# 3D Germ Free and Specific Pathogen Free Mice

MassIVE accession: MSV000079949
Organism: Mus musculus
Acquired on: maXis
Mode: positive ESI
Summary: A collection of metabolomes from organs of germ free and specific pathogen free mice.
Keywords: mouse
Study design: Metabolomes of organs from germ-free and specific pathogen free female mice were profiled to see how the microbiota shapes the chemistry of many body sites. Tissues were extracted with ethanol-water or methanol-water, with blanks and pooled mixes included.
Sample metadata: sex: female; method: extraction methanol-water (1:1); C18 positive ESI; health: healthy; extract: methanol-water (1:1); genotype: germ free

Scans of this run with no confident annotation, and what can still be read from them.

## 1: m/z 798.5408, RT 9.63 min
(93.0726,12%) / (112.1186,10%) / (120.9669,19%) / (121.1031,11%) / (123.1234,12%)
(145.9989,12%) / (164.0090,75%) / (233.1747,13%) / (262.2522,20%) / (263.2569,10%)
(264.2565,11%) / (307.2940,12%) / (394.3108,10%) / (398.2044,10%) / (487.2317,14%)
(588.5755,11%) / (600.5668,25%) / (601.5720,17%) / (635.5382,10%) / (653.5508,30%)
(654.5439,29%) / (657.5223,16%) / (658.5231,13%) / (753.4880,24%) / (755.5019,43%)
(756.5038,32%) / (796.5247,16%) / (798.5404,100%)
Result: Losses from the precursor: C2H8NO4P to 657.5223.

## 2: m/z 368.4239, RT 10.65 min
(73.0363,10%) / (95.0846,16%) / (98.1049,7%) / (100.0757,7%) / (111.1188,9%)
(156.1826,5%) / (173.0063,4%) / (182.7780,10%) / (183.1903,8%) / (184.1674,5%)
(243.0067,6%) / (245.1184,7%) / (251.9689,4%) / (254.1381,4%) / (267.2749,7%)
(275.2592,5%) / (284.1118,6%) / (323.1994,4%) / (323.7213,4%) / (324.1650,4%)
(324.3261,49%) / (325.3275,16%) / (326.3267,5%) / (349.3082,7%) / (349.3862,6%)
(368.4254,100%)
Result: Best ion formula, uncertain: C25H54N+. A better scan would help confirm this.

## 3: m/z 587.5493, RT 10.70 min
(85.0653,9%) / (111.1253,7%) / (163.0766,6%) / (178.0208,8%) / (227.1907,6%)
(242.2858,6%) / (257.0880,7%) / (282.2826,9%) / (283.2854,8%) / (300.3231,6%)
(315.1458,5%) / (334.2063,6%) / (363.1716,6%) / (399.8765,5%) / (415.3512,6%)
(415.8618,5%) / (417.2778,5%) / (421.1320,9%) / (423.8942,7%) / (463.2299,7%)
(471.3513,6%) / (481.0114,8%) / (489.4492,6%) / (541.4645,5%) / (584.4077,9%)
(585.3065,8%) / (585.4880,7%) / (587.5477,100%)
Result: Best ion formula, uncertain: C36H72N2NaO2+. Another ion of the same compound would help confirm this.

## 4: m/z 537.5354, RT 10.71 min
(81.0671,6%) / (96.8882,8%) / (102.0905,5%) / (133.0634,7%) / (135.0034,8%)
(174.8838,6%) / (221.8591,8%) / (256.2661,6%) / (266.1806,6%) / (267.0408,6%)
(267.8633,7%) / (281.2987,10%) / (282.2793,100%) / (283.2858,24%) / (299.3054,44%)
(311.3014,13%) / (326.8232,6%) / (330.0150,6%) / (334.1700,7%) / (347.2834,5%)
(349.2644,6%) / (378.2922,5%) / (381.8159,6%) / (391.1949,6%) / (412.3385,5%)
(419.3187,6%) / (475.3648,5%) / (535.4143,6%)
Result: C34H69N2O2+; most likely C34H68N2O2 as [M+H]+. No structure assigned.
Structure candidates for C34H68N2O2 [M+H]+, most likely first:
  N-[2-(hexadecanoylamino)ethyl]hexadecanamide, CCCCCCCCCCCCCCCC(=O)NCCNC(=O)CCCCCCCCCCCCCCC: 38%
  2-hexyl-N-[2-(2-hexyldecanoylamino)ethyl]decanamide, CCCCCCCCC(CCCCCC)C(=O)NCCNC(=O)C(CCCCCC)CCCCCCCC: 5%
  other: 57%
Peak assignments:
  m/z 299.3054 C18H39N2O+
  m/z 282.2793 C18H36NO+
  m/z 102.0905 C5H12NO+

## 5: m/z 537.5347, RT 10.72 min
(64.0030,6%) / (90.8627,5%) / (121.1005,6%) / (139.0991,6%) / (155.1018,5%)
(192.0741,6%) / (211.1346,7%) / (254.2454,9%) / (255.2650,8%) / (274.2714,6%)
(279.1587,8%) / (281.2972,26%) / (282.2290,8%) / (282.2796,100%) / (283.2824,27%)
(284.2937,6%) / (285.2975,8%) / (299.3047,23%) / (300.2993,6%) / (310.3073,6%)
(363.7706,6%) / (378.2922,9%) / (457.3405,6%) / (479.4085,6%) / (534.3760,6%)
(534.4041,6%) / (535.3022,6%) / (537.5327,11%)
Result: C34H69N2O2+; most likely C34H68N2O2 as [M+H]+. No structure assigned. Likely class: Fatty Acyls.
Structure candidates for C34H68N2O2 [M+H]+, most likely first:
  N-[2-(hexadecanoylamino)ethyl]hexadecanamide, CCCCCCCCCCCCCCCC(=O)NCCNC(=O)CCCCCCCCCCCCCCC: 38%
  2-hexyl-N-[2-(2-hexyldecanoylamino)ethyl]decanamide, CCCCCCCCC(CCCCCC)C(=O)NCCNC(=O)C(CCCCCC)CCCCCCCC: 4%
  other: 58%
Peak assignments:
  m/z 537.5327 precursor
  m/z 299.3047 C18H39N2O+
  m/z 284.2937 C18H38NO+
  m/z 282.2796 C18H36NO+
  m/z 121.1005 C9H13+

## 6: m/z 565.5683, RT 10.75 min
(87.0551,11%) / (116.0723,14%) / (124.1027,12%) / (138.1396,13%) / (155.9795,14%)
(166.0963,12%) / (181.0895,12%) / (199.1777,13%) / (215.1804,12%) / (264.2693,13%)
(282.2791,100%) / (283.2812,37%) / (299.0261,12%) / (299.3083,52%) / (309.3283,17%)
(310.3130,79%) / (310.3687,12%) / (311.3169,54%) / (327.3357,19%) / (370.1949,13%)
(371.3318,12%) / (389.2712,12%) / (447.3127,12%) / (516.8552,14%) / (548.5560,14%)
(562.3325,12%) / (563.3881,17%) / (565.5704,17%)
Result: Composition C36H73N2O2+; not identified further. A better scan would help confirm this.

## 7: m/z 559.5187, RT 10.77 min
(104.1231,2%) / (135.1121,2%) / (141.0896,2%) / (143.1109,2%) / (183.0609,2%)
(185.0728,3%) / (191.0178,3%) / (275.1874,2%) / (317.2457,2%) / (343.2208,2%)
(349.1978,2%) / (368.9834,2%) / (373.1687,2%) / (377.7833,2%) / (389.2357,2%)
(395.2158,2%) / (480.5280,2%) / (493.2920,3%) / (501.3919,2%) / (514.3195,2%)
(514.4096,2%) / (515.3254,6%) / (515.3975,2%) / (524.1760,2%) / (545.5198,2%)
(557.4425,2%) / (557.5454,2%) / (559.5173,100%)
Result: Best ion formula, uncertain: C34H68N2NaO2+. Another ion of the same compound would help confirm this.

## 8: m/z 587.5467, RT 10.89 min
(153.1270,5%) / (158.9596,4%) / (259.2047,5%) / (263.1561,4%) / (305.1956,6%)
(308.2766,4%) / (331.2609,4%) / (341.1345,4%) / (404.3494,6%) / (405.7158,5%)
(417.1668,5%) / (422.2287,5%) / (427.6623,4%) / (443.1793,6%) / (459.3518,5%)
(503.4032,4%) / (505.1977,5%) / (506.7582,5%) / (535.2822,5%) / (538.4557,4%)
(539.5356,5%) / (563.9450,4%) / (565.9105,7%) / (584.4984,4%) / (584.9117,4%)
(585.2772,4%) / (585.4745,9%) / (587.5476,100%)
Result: Best ion formula, uncertain: C36H72N2NaO2+. Another ion of the same compound would help confirm this.

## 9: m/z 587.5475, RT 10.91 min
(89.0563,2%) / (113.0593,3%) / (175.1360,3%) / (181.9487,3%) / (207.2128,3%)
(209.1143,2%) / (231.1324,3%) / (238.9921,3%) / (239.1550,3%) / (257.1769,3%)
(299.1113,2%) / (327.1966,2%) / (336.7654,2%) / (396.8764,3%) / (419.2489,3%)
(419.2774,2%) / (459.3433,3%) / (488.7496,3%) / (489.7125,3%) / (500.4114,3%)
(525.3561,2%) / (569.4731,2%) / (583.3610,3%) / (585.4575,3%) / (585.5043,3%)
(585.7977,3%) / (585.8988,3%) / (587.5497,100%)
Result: Best ion formula, uncertain: C36H72N2NaO2+. Another ion of the same compound would help confirm this.

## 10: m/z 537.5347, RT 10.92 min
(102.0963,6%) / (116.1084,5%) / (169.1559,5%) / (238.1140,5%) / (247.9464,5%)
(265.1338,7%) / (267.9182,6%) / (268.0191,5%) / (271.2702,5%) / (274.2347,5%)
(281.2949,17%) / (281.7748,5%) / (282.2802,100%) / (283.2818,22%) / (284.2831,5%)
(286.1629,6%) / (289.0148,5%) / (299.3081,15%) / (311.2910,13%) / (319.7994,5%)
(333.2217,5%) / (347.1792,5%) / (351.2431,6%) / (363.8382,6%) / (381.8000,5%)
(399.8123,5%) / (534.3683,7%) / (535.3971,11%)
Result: C34H69N2O2+; most likely C34H68N2O2 as [M+H]+. No structure assigned. Likely class: Fatty Acyls.
Structure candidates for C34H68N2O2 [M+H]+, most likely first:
  N-[2-(hexadecanoylamino)ethyl]hexadecanamide, CCCCCCCCCCCCCCCC(=O)NCCNC(=O)CCCCCCCCCCCCCCC: 32%
  2-hexyl-N-[2-(2-hexyldecanoylamino)ethyl]decanamide, CCCCCCCCC(CCCCCC)C(=O)NCCNC(=O)C(CCCCCC)CCCCCCCC: 5%
  other: 63%
Peak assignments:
  m/z 282.2802 C18H36NO+
  m/z 281.2949 C18H37N2+

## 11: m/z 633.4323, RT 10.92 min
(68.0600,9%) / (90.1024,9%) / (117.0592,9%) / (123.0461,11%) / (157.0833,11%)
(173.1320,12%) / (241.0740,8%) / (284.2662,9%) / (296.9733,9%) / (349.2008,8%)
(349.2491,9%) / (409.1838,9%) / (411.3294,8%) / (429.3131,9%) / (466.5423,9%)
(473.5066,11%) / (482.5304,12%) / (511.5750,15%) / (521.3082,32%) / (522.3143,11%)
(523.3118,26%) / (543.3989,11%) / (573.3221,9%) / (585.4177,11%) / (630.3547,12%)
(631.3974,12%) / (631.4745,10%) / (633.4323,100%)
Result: Best ion formula, uncertain: C35H62NaO8+. A better scan would help confirm this.

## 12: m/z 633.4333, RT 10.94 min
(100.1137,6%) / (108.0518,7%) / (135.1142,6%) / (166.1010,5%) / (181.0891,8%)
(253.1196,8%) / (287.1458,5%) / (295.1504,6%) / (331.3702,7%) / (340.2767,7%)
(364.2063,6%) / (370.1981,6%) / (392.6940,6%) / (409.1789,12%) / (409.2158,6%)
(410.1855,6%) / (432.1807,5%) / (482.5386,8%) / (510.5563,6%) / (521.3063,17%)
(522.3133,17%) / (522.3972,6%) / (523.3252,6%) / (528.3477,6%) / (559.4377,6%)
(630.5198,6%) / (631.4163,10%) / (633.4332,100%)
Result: Best ion formula, uncertain: C35H62NaO8+.

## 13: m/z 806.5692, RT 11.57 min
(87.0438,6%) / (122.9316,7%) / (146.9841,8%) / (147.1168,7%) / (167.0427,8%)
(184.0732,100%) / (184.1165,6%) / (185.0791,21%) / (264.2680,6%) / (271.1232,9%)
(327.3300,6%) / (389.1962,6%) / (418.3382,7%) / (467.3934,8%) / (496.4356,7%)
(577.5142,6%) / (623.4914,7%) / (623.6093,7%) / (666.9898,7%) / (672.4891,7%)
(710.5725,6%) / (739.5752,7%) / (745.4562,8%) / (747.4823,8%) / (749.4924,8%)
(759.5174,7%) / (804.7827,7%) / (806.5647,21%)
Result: C46H81NO8P+; most likely C46H80NO8P as [M+H]+. No structure assigned.
Peak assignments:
  m/z 806.5647 precursor
  m/z 710.5725 C45H76NO5+ (loss of CH5O3P)
  m/z 623.6093 C44H79O+
  m/z 496.4356 C30H58NO4+
  m/z 264.2680 C18H34N+
  m/z 184.0732 C5H15NO4P+
  m/z 147.1168 C11H15+
  m/z 146.9841 C4H4O4P+
  m/z 87.0438 C4H7O2+

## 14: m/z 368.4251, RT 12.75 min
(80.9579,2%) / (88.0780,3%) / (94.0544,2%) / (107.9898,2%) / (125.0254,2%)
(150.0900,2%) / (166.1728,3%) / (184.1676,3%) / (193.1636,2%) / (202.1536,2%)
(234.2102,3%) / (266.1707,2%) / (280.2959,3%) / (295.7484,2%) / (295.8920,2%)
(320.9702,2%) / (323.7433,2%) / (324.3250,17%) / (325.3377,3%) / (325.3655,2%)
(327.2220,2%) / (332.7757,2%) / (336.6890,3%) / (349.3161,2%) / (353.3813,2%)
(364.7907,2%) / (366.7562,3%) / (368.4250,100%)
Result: Best ion formula, uncertain: C25H54N+. A better scan would help confirm this.

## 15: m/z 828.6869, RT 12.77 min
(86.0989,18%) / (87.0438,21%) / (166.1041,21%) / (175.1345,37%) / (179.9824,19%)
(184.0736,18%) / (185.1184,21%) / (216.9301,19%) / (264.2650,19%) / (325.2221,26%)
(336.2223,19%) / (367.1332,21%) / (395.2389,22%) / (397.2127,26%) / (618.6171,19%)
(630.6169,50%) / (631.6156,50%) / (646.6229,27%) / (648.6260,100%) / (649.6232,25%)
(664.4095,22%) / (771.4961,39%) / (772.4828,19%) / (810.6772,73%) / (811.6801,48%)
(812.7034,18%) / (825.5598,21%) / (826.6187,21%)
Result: Best ion formula, uncertain: C48H94NO9+. This spectrum alone may not be enough to confirm it.

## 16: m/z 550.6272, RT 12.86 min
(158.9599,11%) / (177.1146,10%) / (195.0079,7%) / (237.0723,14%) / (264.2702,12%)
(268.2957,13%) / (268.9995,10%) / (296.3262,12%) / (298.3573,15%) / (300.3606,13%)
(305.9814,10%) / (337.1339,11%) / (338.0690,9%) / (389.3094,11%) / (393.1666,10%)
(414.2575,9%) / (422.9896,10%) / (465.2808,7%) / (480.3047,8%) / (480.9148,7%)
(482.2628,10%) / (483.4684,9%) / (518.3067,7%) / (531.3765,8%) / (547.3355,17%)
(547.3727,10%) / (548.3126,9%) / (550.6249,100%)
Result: Best ion formula, uncertain: C38H80N+. Some main peaks are unassigned, so the spectrum may be mixed.

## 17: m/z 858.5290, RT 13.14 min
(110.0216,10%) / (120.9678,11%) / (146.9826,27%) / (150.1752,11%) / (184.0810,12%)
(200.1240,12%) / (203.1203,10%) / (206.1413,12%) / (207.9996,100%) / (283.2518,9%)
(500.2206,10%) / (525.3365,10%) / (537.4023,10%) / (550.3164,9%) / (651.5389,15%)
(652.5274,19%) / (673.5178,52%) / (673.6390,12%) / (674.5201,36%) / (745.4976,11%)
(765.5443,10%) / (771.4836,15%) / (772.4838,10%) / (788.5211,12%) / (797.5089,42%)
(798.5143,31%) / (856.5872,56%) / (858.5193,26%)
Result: A weak lead: PS 40:6, C46H78NO10P, [M+Na]+. A better scan would help confirm this.
Peak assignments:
  m/z 858.5193 precursor
  m/z 797.5089 C45H75NaO8P+ (loss of CH3NO2)
  m/z 184.0810 C5H14NO6+
  m/z 146.9826 C2H5NaO4P+
  m/z 120.9678 C2H2O4P+
  m/z 110.0216 C3H5NNaO2+
